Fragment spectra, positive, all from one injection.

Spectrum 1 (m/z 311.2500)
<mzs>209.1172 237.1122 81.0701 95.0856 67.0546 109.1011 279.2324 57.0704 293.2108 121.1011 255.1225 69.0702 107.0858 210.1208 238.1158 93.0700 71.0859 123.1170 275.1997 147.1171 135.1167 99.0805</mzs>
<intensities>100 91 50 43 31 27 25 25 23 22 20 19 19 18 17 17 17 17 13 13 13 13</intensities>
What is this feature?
By mass alone: 147.1171 C11H15+, 135.1167 C10H15+, 123.1170 C9H15+, 109.1011 C8H13+, 107.0858 C8H11+, 95.0856 C7H11+, 93.0700 C7H9+, 81.0701 C6H9+, 71.0859 C5H11+, 69.0702 C5H9+, 67.0546 C5H7+, 57.0704 C4H9+. No confident formula. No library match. tR 4.5 min.

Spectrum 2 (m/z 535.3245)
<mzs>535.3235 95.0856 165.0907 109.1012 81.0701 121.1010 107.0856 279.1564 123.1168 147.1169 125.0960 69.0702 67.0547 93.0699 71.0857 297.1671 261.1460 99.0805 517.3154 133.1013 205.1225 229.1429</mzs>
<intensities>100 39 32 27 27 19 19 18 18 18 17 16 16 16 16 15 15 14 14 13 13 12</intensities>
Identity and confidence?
Losses from the precursor: H2O to 517.3154. By mass alone: 147.1169 C11H15+, 133.1013 C10H13+, 123.1168 C9H15+, 109.1012 C8H13+, 107.0856 C8H11+, 95.0856 C7H11+, 93.0699 C7H9+, 81.0701 C6H9+, 71.0857 C5H11+, 69.0702 C5H9+, 67.0547 C5H7+. Ranked ion formulas (unconfirmed): C25H47N2O10+ 0.12. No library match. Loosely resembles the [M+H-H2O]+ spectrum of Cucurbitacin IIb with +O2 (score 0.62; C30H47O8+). tR 4.9 min.

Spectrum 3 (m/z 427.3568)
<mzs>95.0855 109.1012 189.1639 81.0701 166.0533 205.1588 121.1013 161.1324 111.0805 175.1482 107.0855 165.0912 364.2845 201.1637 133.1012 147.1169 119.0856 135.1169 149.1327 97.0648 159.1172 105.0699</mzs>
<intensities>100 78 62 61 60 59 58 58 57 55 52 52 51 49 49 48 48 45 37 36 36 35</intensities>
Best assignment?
Ion C29H47O2+, likely [M+H]+ of C29H46O2; structure open. tR 5.2 min.
Assigned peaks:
81.0701 C6H9+
95.0855 C7H11+
97.0648 C6H9O+
105.0699 C8H9+
107.0855 C8H11+
109.1012 C8H13+
111.0805 C7H11O+
119.0856 C9H11+
133.1012 C10H13+
135.1169 C10H15+
147.1169 C11H15+
149.1327 C11H17+
159.1172 C12H15+
161.1324 C12H17+
165.0912 C10H13O2+
175.1482 C13H19+
189.1639 C14H21+
201.1637 C15H21+
205.1588 C14H21O+
Ranked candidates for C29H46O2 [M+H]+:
CC1C(=O)CCC2(C)C1CCC1(C)C2CCC2C3C4OCC3(CCC4(C)C)CCC21C 0.09
C=C(C)C1CCC2(CO)CCC3(C)C(CCC4C5(C)CCC(=O)C(C)C5CCC43C)C12 0.04
CC1(C)CCC23CCC4(C)C(CCC5C6(C)CCC(=O)C(C)(C)C6CCC54C)C2C1O3 0.04
something else 0.83

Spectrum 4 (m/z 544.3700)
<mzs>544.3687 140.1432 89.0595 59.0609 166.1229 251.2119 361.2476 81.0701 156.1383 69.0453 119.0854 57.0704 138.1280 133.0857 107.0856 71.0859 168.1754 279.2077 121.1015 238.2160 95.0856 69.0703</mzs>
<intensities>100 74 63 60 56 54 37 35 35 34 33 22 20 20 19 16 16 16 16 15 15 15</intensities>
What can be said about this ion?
By mass alone: 168.1754 C11H22N+, 140.1432 C9H18N+, 138.1280 C9H16N+, 119.0854 C9H11+, 107.0856 C8H11+, 95.0856 C7H11+, 89.0595 C4H9O2+, 81.0701 C6H9+, 71.0859 C5H11+, 69.0703 C5H9+, 69.0453 C3H5N2+, 59.0609 C2H7N2+, 57.0704 C4H9+. Often a marker: 89.0595 (polyethylene glycol unit); isomers are possible. No confident formula. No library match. tR 5.6 min.

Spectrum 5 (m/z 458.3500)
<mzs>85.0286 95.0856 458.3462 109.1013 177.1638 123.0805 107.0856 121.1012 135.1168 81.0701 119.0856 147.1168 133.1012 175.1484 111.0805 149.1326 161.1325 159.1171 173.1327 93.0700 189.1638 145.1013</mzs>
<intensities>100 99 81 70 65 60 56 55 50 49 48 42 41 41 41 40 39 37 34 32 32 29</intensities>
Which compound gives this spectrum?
A weak lead: CAR 18:1;O2, C25H47NO6, [M+H]+. A better scan would help confirm this. tR 4.8 min.
Assigned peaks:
81.0701 C6H9+
85.0286 C4H5O2+
93.0700 C7H9+
95.0856 C7H11+
107.0856 C8H11+
109.1013 C8H13+
111.0805 C7H11O+
119.0856 C9H11+
123.0805 C8H11O+
133.1012 C10H13+
135.1168 C10H15+
145.1013 C11H13+
147.1168 C11H15+
149.1326 C11H17+
159.1171 C12H15+
161.1325 C12H17+
173.1327 C13H17+
175.1484 C13H19+
177.1638 C13H21+
189.1638 C14H21+
458.3462 C25H48NO6+ (precursor)

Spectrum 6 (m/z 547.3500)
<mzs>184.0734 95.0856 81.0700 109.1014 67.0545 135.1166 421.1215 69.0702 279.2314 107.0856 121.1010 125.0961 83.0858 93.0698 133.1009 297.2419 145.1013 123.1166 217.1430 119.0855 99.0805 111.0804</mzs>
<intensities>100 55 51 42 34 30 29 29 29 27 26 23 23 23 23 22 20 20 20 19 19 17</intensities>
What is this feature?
By mass alone: 145.1013 C11H13+, 135.1166 C10H15+, 133.1009 C10H13+, 123.1166 C9H15+, 119.0855 C9H11+, 109.1014 C8H13+, 107.0856 C8H11+, 95.0856 C7H11+, 93.0698 C7H9+, 83.0858 C6H11+, 81.0700 C6H9+, 69.0702 C5H9+, 67.0545 C5H7+. No confident formula. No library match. tR 5.1 min.

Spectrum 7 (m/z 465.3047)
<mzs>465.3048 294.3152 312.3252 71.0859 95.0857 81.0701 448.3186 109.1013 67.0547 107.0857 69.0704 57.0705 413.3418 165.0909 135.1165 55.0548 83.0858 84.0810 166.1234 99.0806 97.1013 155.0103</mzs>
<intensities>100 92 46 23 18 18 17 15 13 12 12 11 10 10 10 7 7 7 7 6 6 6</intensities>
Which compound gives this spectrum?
By mass alone: 166.1234 C10H16NO+, 135.1165 C10H15+, 109.1013 C8H13+, 107.0857 C8H11+, 97.1013 C7H13+, 95.0857 C7H11+, 84.0810 C5H10N+, 83.0858 C6H11+, 81.0701 C6H9+, 71.0859 C5H11+, 69.0704 C5H9+, 67.0547 C5H7+, 57.0705 C4H9+, 55.0548 C4H7+. No confident formula. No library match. tR 5.4 min.

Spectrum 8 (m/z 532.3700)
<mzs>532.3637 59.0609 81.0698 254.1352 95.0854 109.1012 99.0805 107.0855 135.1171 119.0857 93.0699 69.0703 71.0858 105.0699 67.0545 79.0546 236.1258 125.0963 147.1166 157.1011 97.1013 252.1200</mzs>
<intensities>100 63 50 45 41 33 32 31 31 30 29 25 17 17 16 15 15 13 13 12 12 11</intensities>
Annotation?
By mass alone: 157.1011 C12H13+, 147.1166 C11H15+, 135.1171 C10H15+, 119.0857 C9H11+, 109.1012 C8H13+, 107.0855 C8H11+, 105.0699 C8H9+, 97.1013 C7H13+, 95.0854 C7H11+, 93.0699 C7H9+, 81.0698 C6H9+, 79.0546 C6H7+, 71.0858 C5H11+, 69.0703 C5H9+, 67.0545 C5H7+, 59.0609 C2H7N2+. No confident formula. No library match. tR 5.3 min.

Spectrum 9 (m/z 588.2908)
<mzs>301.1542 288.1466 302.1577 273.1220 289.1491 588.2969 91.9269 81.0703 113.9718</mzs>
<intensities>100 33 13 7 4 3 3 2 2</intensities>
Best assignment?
No confident formula. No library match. tR 6.0 min.

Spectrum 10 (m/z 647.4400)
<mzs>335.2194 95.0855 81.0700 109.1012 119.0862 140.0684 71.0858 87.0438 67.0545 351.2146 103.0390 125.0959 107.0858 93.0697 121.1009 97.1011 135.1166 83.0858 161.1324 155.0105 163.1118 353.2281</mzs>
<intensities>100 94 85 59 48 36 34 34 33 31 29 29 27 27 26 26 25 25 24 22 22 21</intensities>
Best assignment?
By mass alone: 161.1324 C12H17+, 135.1166 C10H15+, 119.0862 C9H11+, 109.1012 C8H13+, 107.0858 C8H11+, 103.0390 C4H7O3+, 97.1011 C7H13+, 95.0855 C7H11+, 93.0697 C7H9+, 87.0438 C4H7O2+, 83.0858 C6H11+, 81.0700 C6H9+, 71.0858 C5H11+, 67.0545 C5H7+. No confident formula. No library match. tR 5.4 min.

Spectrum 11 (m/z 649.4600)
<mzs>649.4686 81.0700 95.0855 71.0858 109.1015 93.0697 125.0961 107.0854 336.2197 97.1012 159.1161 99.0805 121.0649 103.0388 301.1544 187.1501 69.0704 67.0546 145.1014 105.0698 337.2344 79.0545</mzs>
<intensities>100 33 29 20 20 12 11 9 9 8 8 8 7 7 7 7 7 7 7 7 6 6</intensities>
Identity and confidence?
By mass alone: 145.1014 C11H13+, 109.1015 C8H13+, 107.0854 C8H11+, 105.0698 C8H9+, 103.0388 C4H7O3+, 97.1012 C7H13+, 95.0855 C7H11+, 93.0697 C7H9+, 81.0700 C6H9+, 79.0545 C6H7+, 71.0858 C5H11+, 69.0704 C5H9+, 67.0546 C5H7+. No confident formula. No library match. tR 5.4 min.

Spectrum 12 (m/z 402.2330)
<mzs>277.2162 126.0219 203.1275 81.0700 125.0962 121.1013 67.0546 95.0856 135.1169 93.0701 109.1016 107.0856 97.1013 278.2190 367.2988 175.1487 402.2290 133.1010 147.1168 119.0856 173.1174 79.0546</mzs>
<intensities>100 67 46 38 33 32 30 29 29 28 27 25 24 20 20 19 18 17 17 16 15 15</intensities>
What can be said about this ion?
A weak lead: FA 18:3;O amide of taurine, C20H35NO5S, [M+H]+. tR 4.6 min.
Assigned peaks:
67.0546 C5H7+
79.0546 C6H7+
81.0700 C6H9+
93.0701 C7H9+
95.0856 C7H11+
97.1013 C7H13+
107.0856 C8H11+
109.1016 C8H13+
119.0856 C9H11+
125.0962 C8H13O+
126.0219 C2H8NO3S+
133.1010 C10H13+
135.1169 C10H15+
147.1168 C11H15+
173.1174 C9H17O3+
175.1487 C13H19+
203.1275 C10H19O4+
277.2162 C18H29O2+
402.2290 C20H36NO5S+ (precursor)

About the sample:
Organism: Mus musculus
Acquired on: Q Exactive
Preparation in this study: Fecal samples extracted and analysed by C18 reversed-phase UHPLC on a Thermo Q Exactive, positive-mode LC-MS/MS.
Sample metadata: method: C18 RP UHPLC, Q Exactive, positive mode; treatment: sleep disruption; strain: C57BL/6N; time: before sleep disruption; medium: regular chow diet; latitude and longitude as deposited: 42.06 N, 87.67 W; material: feces
Title: ONR MouseStudy
Tags: Sleep Disruption
Accession: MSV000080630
